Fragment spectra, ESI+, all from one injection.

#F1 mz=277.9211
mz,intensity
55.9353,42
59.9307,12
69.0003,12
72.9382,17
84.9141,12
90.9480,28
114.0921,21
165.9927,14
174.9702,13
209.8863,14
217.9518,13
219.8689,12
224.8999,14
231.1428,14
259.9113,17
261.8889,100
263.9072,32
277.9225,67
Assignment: Likely inorganic or metal-containing ion. Estimated probability 0.80. The spectrum may be mixed. RT = 2.8 min CE 40.

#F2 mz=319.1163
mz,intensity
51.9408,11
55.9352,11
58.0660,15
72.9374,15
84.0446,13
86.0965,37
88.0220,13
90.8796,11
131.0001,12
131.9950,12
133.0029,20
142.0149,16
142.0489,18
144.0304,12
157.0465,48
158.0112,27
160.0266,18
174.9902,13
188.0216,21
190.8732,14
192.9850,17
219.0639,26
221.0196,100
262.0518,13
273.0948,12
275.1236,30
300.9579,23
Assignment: Fragments with one fitting formula: 86.0965 C5H12N+, 84.0446 C4H6NO+, 58.0660 C3H8N+. Possible markers: 86.0965 (leucine or isoleucine immonium). Formula: undetermined. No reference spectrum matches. The spectrum may be mixed. RT = 2.8 min CE 40.

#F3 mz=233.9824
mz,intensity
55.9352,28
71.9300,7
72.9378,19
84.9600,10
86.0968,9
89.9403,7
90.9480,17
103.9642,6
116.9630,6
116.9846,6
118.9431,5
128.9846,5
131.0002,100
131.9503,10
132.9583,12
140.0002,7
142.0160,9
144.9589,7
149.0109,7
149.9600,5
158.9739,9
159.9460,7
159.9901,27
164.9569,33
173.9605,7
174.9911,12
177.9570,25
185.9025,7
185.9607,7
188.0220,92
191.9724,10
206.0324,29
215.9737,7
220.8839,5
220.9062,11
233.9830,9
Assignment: Likely inorganic or metal-containing ion. Estimated probability 0.80. The spectrum may be mixed. RT = 2.8 min CE 40.

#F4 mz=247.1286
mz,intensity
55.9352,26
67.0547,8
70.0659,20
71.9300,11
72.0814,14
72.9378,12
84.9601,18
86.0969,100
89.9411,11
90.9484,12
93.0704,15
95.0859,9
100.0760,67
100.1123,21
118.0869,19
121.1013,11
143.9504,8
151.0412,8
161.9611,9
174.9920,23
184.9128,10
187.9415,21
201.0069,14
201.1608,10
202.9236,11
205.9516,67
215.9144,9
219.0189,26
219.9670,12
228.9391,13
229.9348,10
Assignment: Fragments with one fitting formula: 121.1013 C9H13+, 118.0869 C5H12NO2+, 100.1123 C6H14N+, 100.0760 C5H10NO+, 95.0859 C7H11+, 93.0704 C7H9+, 86.0969 C5H12N+, 72.0814 C4H10N+, 70.0659 C4H8N+, 67.0547 C5H7+. Possible markers: 86.0969 (leucine or isoleucine immonium), 70.0659 (proline immonium). Formula: undetermined. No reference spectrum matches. The spectrum may be mixed. RT = 2.8 min CE 40.

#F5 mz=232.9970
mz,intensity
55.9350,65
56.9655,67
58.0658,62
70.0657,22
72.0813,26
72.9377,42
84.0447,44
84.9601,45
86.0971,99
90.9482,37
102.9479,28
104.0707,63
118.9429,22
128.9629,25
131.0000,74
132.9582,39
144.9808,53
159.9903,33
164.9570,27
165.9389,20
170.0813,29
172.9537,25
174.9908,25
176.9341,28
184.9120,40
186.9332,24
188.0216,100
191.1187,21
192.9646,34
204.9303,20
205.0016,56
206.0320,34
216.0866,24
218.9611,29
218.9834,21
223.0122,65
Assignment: Neutral losses: CO to 205.0016, C6H8O6 to 56.9655. Fragments with one fitting formula: 84.0447 C4H6NO+. Possible markers: 84.0447 (glutamate or glutamine fragment). Formula: undetermined. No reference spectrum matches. The spectrum may be mixed. RT = 2.9 min CE 40.

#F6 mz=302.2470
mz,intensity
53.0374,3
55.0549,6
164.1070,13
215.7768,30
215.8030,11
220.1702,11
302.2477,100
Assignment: Best ion formula, uncertain: C20H32NO+. This scan alone may not settle the call. RT = 2.9 min CE 40.

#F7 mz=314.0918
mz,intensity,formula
55.9353,3,
57.0708,6,C4H9+
89.0598,3,
97.0288,39,C5H5O2+
136.0617,100,
164.0569,8,C6H6N5O+
179.0379,5,C6H11O4S+ (piece *C1OC(C[S+](C)[O-])C(O)C1O)
218.0074,13,
218.0340,10,C5H8N5O3S+
296.0816,5,C11H14N5O3S+
314.0876,21,
Assignment: [M+H]+ of C11H15N5O4S, probably 5'-Deoxy-5'-(methylsulfinyl)adenosine, C[S+]([O-])CC1OC(n2cnc3c(N)ncnc32)C(O)C1O. Class: 5'-deoxyribonucleosides. Estimated probability 0.71. RT = 2.9 min CE 40.
Structure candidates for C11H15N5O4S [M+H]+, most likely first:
  5'-Deoxy-5'-(methylsulfinyl)adenosine, C[S+]([O-])CC1OC(n2cnc3c(N)ncnc32)C(O)C1O, p=71%
  other, p=29%

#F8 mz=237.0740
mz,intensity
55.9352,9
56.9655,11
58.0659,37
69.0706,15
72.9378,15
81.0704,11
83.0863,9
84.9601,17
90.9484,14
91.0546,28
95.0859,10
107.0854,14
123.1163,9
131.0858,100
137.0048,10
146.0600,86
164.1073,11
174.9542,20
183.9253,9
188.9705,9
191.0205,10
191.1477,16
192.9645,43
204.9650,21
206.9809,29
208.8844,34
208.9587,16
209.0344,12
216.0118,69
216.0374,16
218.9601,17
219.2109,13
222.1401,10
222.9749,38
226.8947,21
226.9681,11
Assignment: Fragments with one fitting formula: 107.0854 C8H11+, 95.0859 C7H11+, 91.0546 C7H7+, 83.0863 C6H11+, 81.0704 C6H9+, 69.0706 C5H9+, 58.0659 C3H8N+. Possible markers: 91.0546 (benzyl or tropylium). Formula: undetermined. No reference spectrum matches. The spectrum may be mixed. RT = 2.9 min CE 40.

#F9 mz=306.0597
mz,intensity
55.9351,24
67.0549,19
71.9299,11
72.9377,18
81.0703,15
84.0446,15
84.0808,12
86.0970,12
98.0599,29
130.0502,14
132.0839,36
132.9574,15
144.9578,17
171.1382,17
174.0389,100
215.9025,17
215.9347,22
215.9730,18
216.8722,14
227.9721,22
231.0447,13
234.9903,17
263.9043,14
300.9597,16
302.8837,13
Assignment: Best ion formula, uncertain: C10H13KN5O4+. This ion alone may not settle the call. The spectrum may be mixed. RT = 2.9 min CE 40.

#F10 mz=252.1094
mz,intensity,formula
55.9350,1,
73.0289,1,
84.9601,1,
90.0917,2,
99.0443,1,
104.1072,3,
117.0549,3,
136.0618,100,C5H6N5+
137.0648,2,
162.0773,6,C7H8N5+
188.0576,1,
192.0520,2,
237.9100,1,
252.1098,7,precursor
Assignment: [M+H]+ of C10H13N5O3; best candidate, uncertain: Deoxyadenosine, Nc1ncnc2c1ncn2C1CC(O)C(CO)O1. Estimated probability 0.55. RT = 2.9 min CE 40.
Structure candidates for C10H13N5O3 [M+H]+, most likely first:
  Deoxyadenosine, Nc1ncnc2c1ncn2C1CC(O)C(CO)O1, p=55%
  5'-deoxyadenosine, CC1OC(n2cnc3c(N)ncnc32)C(O)C1O, p=5%
  other, p=40%

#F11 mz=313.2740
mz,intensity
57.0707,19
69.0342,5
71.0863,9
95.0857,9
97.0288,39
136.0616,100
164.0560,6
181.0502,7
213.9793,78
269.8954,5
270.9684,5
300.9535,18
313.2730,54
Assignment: Best ion formula, uncertain: C19H37O3+. This spectrum alone may not be enough to confirm it. Some main peaks are unassigned, so the spectrum may be mixed. RT = 2.9 min CE 40.

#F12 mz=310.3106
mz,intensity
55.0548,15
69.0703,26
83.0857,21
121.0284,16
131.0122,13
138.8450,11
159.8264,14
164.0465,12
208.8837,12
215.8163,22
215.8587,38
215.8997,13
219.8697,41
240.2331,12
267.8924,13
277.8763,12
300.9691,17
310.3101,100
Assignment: Best ion formula, uncertain: C20H40NO+. This scan alone may not settle the call. Some main peaks are unassigned, so the spectrum may be mixed. RT = 2.9 min CE 40.

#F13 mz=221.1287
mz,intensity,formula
55.9352,1,
58.0659,29,C3H8N+
72.9378,1,
74.0607,1,C3H8NO+
90.9480,1,
92.9485,1,
94.0656,1,
104.1074,5,
111.0804,1,
119.0851,1,
121.0647,1,
130.0653,7,C9H8N+
132.0444,5,C8H6NO+
146.0602,1,
148.0759,2,C9H10NO+
148.9745,1,
157.0759,3,C10H9N2+
158.0602,10,C10H8NO+
160.0758,2,C10H10NO+
174.9007,1,
174.9912,1,
175.0868,16,C10H11N2O+
175.1489,1,
176.0898,1,
192.9113,1,
193.0023,1,
193.1591,1,
202.8954,1,
203.0817,1,
204.0661,1,
221.1285,100,precursor
Assignment: Best ion formula, uncertain: C12H17N2O2+. This spectrum alone may not be enough to confirm it. Estimated probability 0.78. RT = 2.9 min CE 40.
Structure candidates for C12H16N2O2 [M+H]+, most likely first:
  O=c1cccc2n1CC1CC2CN(CO)C1, p=33%
  other, p=67%

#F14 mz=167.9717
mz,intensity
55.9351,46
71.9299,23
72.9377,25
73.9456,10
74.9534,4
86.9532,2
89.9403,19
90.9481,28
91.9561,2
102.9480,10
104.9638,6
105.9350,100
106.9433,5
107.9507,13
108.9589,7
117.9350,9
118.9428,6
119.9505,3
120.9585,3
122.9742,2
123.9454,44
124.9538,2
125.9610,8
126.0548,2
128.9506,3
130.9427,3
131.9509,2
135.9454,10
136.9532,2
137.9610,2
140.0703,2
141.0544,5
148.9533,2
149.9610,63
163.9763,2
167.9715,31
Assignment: Likely inorganic or metal-containing ion. Estimated probability 0.80. RT = 2.9 min CE 40.

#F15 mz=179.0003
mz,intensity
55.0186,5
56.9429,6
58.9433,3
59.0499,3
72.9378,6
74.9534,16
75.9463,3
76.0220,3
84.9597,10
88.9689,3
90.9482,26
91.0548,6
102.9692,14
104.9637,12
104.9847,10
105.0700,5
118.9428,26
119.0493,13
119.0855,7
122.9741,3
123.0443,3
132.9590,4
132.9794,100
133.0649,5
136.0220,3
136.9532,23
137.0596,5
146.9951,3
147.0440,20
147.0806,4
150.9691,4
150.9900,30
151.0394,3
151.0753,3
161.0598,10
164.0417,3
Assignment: Likely inorganic or metal-containing ion. Estimated probability 0.80. The spectrum may be mixed. RT = 2.9 min CE 40.

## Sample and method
Organism: Triticum aestivum
Instrument: Thermo Q Exactive HF-X Orbitrap
Run details: extract: 80% methanol; method: positive polarity, C18; strain: Zhoumai 22; material: grain; chromatography: Reversed phase; Thermo Hypersil GOLD C18 (100 x 2.1mm, 1.9um); cultivar: ZM22
Project: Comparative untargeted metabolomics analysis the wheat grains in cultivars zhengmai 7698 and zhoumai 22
